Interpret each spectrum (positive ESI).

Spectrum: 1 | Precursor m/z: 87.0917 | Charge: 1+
58.066 3.6 C3H8N+ (CH3N lost), 59.061 45.5 C2H7N2+ (C2H4 lost), 60.045 16.9, 70.065 53.9 C4H8N+ (NH3 lost)
71.069 2.9, 87.092 100.0 precursor
//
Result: Likely formula C4H10N2 ([M+H]+, ion C4H11N2+). (p = 0.88). Elutes at 465 s.
Structure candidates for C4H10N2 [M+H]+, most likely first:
  Piperazine, C1CNCCN1: 0.40
  2-methylazetidin-2-amine, CC1(N)CCN1: 0.05
  pyrrolidin-3-amine, NC1CCNC1: 0.04
  not listed: 0.51

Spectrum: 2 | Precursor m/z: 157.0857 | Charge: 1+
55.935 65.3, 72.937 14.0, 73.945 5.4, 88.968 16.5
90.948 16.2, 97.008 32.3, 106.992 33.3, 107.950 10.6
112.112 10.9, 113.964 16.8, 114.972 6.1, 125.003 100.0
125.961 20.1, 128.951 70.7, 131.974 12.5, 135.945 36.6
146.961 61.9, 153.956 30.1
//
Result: Tentative composition C8H13O3+. This ion alone may not settle the call. Much of the strong signal is not assigned to this ion. Elutes at 77 s.

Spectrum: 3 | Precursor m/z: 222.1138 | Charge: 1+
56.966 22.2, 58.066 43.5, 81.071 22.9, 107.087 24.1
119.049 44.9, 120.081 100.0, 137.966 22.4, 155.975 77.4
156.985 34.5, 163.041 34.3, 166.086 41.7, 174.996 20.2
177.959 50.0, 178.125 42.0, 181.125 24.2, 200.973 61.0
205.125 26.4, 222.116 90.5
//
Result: Mass differences fit CO2 to 178.125, C3H9N to 163.041. Low-mass fragments fit 120.081 C8H10N+, 81.071 C6H9+, 58.066 C3H8N+. Possible markers: 120.081 (phenylalanine immonium). Elutes at 165 s.

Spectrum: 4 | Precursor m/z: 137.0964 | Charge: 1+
55.935 36.4, 56.965 53.3, 67.054 73.3 C5H7+ (C4H6O lost), 69.034 100.0 C4H5O+ (C5H8 lost)
81.071 49.9 C6H9+ (C3H4O lost), 91.054 59.8 C7H7+ (C2H6O lost), 93.070 47.0 C7H9+ (C2H4O lost), 94.065 36.8
95.049 59.7 C6H7O+ (C3H6 lost), 95.085 46.3 C7H11+ (C2H2O lost), 109.101 40.4 C8H13+ (CO lost), 114.971 45.4
120.046 31.3, 121.041 33.7, 121.065 36.4 C8H9O+ (CH4 lost), 122.036 45.3
128.952 54.1, 137.096 82.3 precursor
//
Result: The ion is C9H13O+. A better scan would help confirm this. (p = 0.90). Elutes at 133 s.

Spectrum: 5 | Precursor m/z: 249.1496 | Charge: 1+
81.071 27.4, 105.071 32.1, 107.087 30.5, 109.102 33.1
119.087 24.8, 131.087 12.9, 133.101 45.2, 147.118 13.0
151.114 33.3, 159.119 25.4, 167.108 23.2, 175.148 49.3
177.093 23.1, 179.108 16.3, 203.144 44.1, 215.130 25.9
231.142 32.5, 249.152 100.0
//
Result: Mass differences fit CH2O2 to 203.144, C2H2O3 to 175.148. Low-mass fragments fit 133.101 C10H13+, 81.071 C6H9+. Elutes at 163 s.

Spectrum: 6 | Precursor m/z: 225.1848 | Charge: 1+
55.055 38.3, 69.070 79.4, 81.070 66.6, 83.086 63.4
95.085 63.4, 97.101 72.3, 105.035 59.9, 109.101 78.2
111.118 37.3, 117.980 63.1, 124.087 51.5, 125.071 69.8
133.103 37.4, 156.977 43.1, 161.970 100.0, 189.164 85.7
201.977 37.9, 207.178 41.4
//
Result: The ion is C14H25O2+. Elutes at 322 s.

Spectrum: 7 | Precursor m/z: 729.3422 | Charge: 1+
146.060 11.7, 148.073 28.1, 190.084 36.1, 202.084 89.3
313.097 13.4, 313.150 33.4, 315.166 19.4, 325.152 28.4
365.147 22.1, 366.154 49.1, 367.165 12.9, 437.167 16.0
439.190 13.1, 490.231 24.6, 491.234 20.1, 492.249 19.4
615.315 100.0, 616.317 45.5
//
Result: Candidate ion formulas, none certain: C41H49N2O10+ (100% of fragment height). Elutes at 239 s.

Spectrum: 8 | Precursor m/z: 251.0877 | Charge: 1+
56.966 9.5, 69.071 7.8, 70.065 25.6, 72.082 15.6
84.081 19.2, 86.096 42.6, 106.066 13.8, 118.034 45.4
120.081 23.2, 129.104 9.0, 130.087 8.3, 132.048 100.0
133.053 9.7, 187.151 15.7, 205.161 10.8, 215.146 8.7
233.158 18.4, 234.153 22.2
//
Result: Low-mass fragments fit 106.066 C7H8N+, 72.082 C4H10N+, 69.071 C5H9+. Elutes at 124 s.

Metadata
Sample origin: Mus musculus
Acquired on: Q-Exactive
Preparation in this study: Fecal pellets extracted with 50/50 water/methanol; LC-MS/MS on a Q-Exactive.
Sample metadata: genotype: LDLR knockout; setting: On counter; treatment: room air control; medium: high-fat diet; latitude and longitude as deposited: 32.84 N, 117.26 W; time: collection 15; extract: 50/50 water/methanol; material: feces; cage: 3; dose: 8 weeks
Study: Mouse Fecal Metabolites
